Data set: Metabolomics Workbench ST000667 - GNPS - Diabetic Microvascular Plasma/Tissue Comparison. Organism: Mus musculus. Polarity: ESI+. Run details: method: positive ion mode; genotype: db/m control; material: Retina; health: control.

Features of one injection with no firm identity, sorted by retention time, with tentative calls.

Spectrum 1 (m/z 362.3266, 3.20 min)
Mz 362.3264 ab 8 ion C20H44NO4+ (precursor)
Mz 345.2995 ab 51 ion C20H41O4+ (loss of NH3)
Mz 327.2892 ab 100 ion C20H39O3+ (loss of H2O + NH3)
Mz 271.2636 ab 6 ion C17H35O2+ (loss of C3H9NO2)
Mz 253.2518 ab 27 ion C17H33O+ (loss of C3H11NO3)
Mz 95.0858 ab 5 ion C7H11+
Mz 71.0869 ab 4
Mz 57.0725 ab 4
What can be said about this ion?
Probably MG 17:0, C20H40O4, as [M+NH4]+. Confidence 0.83.

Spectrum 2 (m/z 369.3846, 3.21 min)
Mz 369.3827 ab 100 ion C23H49N2O+ (precursor)
Mz 324.3252 ab 92 ion C21H42NO+ (loss of C2H7N)
Annotation?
Likely Stearamidopropyl dimethylamine, CCCCCCCCCCCCCCCCCC(=O)NCCCN(C)C or a close isomer (C23H48N2O, [M+H]+). Class: Fatty Acyls. Confidence 0.81.
Chance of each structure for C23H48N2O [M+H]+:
- Stearamidopropyl dimethylamine, CCCCCCCCCCCCCCCCCC(=O)NCCCN(C)C: 0.81
- not listed: 0.19

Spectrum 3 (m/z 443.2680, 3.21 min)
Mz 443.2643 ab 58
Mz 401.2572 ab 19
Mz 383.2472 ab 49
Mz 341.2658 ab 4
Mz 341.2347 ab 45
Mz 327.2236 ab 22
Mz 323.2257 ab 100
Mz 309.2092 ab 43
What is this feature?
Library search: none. No confident formula. Mass differences fit C2H2O to 401.2572, C2H4O2 to 383.2472.

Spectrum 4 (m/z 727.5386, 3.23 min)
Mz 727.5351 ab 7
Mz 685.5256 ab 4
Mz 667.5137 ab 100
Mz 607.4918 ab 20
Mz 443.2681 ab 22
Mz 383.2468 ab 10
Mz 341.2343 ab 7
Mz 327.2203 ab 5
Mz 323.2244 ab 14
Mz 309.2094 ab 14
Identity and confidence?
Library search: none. Formula candidates: C40H76N2O7P+, score 0.18.

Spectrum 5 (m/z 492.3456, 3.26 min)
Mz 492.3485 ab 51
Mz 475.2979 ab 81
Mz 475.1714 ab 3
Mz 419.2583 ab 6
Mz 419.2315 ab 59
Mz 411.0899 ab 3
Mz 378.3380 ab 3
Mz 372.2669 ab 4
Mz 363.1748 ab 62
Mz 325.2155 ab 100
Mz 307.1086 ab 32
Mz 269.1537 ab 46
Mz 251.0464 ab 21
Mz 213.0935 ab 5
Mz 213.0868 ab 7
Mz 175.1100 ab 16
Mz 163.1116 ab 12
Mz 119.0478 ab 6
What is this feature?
Best ion formula, uncertain: C32H46NO3+. Some main peaks are unassigned, so the spectrum may be mixed.

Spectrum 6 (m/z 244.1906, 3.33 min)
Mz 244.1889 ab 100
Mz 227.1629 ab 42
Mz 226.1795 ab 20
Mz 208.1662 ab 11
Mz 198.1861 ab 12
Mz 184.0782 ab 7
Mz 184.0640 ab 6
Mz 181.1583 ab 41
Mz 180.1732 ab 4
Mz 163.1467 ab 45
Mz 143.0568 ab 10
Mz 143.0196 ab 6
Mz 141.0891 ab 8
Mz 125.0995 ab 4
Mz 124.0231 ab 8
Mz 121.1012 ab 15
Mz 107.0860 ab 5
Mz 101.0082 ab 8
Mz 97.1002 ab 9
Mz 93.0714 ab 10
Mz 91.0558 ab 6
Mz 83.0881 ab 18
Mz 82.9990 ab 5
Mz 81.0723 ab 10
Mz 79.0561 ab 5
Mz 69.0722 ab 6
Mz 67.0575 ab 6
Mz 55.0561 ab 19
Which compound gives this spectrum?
Composition C13H26NO3+; not identified further. A better scan would help confirm this.

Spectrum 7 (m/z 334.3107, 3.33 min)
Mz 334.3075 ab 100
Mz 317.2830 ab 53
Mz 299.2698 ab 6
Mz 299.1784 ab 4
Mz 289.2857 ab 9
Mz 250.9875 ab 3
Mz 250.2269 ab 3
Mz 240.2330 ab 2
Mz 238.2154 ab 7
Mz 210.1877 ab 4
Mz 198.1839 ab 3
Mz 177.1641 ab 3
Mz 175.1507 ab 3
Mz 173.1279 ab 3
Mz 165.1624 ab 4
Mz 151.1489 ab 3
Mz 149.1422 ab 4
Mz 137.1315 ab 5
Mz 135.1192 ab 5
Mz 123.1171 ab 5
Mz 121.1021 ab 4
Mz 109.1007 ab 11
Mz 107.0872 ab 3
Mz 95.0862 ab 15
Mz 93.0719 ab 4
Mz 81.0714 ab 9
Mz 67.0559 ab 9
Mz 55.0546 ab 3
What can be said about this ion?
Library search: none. Formula candidates: C22H40NO+, score 0.91. If right, neutral C22H39NO, [M+H]+. Assuming C22H40NO+: peaks explained: 317.2830 C22H37O+, 240.2330 C15H30NO+, 238.2154 C15H28NO+, 198.1839 C12H24NO+, 177.1641 C13H21+, 151.1489 C11H19+, 137.1315 C10H17+, 123.1171 C9H15+, 121.1021 C9H13+, 109.1007 C8H13+, 95.0862 C7H11+, 55.0546 C4H7+.

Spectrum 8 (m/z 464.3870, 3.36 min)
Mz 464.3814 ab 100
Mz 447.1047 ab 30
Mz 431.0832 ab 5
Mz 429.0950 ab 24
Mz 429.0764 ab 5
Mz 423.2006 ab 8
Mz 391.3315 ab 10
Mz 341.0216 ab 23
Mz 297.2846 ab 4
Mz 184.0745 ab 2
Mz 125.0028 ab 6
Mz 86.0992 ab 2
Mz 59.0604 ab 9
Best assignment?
Reads as siloxane background ion. A better scan would help confirm this. Confidence 0.93.

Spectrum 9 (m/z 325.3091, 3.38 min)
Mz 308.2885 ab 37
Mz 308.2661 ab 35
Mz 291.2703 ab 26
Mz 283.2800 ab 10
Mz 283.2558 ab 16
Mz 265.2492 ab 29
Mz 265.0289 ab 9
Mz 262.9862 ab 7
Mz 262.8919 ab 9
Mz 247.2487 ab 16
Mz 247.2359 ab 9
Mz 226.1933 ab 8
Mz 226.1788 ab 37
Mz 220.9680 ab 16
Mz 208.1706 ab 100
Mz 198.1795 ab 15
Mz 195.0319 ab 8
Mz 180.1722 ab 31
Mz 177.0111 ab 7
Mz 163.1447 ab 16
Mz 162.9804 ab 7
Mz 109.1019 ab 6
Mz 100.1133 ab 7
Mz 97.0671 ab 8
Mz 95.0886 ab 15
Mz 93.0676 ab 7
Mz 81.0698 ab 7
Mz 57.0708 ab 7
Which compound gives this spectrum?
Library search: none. No confident formula. Small ions: 109.1019 C8H13+, 81.0698 C6H9+, 57.0708 C4H9+.

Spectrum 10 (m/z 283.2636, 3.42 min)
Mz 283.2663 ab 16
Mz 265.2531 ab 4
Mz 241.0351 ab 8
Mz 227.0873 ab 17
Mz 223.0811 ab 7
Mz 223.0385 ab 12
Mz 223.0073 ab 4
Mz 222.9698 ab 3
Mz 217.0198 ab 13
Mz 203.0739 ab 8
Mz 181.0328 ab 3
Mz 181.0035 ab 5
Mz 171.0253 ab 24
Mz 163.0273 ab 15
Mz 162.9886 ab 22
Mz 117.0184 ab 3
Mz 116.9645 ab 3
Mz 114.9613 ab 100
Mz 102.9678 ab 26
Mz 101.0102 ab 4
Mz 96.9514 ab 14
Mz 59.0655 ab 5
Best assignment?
Best ion formula, uncertain: C18H35O2+. Some main peaks are unassigned, so the spectrum may be mixed.

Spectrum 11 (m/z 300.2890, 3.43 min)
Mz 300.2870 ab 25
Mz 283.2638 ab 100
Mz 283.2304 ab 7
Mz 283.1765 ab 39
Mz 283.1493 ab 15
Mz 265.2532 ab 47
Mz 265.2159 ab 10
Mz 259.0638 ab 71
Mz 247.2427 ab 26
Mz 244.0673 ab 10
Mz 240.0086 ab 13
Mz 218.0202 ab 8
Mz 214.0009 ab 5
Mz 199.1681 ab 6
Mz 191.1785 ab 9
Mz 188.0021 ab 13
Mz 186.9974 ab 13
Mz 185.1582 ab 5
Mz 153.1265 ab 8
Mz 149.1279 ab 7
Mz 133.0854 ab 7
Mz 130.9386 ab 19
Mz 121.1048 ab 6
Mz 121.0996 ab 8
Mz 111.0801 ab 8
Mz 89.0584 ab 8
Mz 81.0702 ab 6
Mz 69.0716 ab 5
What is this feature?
Composition C18H38NO2+; not identified further. A better scan would help confirm this.

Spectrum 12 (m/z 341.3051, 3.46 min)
Mz 341.3034 ab 74 ion C21H41O3+ (precursor)
Mz 323.2322 ab 12
Mz 299.2583 ab 69 ion C18H35O3+ (loss of C3H6)
Mz 281.2478 ab 100 ion C18H33O2+ (loss of C3H8O)
Mz 280.9323 ab 8
Mz 265.0675 ab 5
Mz 253.2508 ab 12 ion C17H33O+ (loss of C4H8O2)
Mz 229.1396 ab 4
Mz 228.0823 ab 8
Mz 175.1465 ab 10
Mz 167.1426 ab 6 ion C11H19O+ (loss of C10H22O2)
Mz 165.1629 ab 4
Mz 165.0724 ab 8
Mz 161.1322 ab 7 ion C12H17+ (loss of C9H24O3)
Mz 158.8979 ab 4
Mz 152.0601 ab 7
Mz 133.1011 ab 5 ion C10H13+
Mz 117.0174 ab 22
Mz 111.1189 ab 4
Mz 99.0079 ab 15
Mz 95.0847 ab 7 ion C7H11+
Mz 91.0550 ab 6 ion C7H7+
Mz 83.0861 ab 4
Mz 81.0719 ab 4
Mz 71.0882 ab 4
Mz 67.0595 ab 5
Mz 59.0624 ab 12
Mz 57.0719 ab 6
Identity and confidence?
Composition C21H41O3+; not identified further. A better scan would help confirm this. Confidence 0.93.

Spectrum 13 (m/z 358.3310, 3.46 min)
Mz 358.3302 ab 8 ion C21H44NO3+ (precursor)
Mz 341.3051 ab 100 ion C21H41O3+ (loss of NH3)
Mz 341.0932 ab 76
Mz 299.2577 ab 71 ion C18H35O3+ (loss of C3H9N)
Mz 281.2469 ab 87 ion C18H33O2+ (loss of C3H11NO)
Mz 274.9796 ab 4
Mz 263.2354 ab 12 ion C18H31O+ (loss of C3H13NO2)
Mz 256.9648 ab 7
Mz 253.2553 ab 7
Mz 245.2273 ab 11 ion C18H29+ (loss of C3H15NO3)
Mz 229.0426 ab 5
Mz 228.0973 ab 3
Mz 197.1518 ab 3
Mz 163.1489 ab 4
Mz 152.0623 ab 3
Mz 147.1178 ab 3
Mz 141.1262 ab 4
Mz 123.1171 ab 4
Mz 113.0988 ab 3
Mz 111.1171 ab 3
Mz 97.1008 ab 4
Mz 95.0862 ab 3
Mz 69.0705 ab 3
Which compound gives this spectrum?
Best ion formula, uncertain: C21H44NO3+. Confidence 0.69.

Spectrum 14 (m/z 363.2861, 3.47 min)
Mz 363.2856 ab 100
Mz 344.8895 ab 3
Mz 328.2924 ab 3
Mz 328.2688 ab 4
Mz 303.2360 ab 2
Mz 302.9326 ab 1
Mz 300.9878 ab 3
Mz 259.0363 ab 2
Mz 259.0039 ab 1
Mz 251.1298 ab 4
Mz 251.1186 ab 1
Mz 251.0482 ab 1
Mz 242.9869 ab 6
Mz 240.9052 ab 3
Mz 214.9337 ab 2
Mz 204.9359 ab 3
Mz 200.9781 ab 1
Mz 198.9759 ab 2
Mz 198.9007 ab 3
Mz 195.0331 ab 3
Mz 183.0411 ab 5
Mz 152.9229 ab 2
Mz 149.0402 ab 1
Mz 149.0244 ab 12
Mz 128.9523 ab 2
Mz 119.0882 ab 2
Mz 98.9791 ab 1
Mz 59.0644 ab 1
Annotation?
Composition C21H40NaO3+; not identified further. This ion alone may not settle the call.

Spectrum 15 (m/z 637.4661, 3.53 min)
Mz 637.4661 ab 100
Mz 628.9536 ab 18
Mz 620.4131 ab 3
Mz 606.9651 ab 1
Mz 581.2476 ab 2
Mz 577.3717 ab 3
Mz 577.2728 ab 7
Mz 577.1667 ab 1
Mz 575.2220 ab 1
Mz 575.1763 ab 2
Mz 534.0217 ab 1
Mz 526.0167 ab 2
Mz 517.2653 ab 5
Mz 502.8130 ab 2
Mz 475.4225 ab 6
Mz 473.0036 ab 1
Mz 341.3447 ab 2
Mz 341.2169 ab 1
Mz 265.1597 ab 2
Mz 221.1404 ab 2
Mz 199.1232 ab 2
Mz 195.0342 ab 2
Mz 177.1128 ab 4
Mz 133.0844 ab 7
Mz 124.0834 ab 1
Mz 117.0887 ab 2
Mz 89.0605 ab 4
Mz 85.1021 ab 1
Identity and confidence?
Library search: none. No confident formula. Small ions: 89.0605 C4H9O2+, 85.1021 C6H13+. Possible markers: 89.0605 (polyethylene glycol unit).

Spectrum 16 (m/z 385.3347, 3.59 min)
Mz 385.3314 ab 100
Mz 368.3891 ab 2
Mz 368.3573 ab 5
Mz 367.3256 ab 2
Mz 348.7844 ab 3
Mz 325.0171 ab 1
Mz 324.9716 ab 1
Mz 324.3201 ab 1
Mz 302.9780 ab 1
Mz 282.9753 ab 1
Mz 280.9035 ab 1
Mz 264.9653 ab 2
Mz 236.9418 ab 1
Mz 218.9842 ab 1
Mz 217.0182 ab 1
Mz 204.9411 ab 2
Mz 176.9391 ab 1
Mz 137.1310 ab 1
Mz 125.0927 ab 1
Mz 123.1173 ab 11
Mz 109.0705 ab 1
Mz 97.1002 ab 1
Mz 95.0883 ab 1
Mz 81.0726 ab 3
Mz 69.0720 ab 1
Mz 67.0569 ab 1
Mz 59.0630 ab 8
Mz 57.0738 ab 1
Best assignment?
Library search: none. No confident formula. Mass differences fit H2O to 367.3256. Small ions: 123.1173 C9H15+, 97.1002 C7H13+.

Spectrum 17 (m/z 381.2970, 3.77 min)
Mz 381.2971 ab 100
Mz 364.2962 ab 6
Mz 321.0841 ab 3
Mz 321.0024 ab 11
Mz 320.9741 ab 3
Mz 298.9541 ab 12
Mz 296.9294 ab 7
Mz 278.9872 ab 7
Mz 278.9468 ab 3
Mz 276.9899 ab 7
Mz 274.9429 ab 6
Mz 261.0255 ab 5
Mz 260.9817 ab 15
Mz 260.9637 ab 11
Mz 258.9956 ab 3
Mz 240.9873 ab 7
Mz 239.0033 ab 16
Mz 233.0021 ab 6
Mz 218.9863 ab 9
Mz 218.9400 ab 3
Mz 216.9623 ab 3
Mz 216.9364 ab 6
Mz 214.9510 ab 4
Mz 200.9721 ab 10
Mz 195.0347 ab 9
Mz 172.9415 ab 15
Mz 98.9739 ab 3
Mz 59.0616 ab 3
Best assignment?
Best ion formula, uncertain: C21H42NaO4+. This ion alone may not settle the call.

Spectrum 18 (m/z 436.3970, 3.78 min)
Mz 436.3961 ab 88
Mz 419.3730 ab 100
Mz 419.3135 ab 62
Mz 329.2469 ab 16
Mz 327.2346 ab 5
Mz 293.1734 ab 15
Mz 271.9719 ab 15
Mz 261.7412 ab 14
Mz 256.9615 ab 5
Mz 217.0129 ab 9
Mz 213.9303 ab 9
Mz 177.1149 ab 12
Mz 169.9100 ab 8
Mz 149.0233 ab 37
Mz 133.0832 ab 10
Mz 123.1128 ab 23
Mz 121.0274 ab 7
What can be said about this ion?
Best ion formula, uncertain: C24H54NO5+. A better scan would help confirm this.

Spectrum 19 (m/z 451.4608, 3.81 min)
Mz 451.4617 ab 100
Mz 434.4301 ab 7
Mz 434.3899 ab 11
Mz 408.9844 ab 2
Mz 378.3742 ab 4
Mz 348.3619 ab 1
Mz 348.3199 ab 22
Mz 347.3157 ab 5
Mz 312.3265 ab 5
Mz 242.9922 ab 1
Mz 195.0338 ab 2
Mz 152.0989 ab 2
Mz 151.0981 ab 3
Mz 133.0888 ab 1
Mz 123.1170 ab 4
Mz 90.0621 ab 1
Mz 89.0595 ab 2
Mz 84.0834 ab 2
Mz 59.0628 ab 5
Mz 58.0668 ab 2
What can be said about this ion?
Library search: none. No confident formula. Small ions: 123.1170 C9H15+, 89.0595 C4H9O2+.
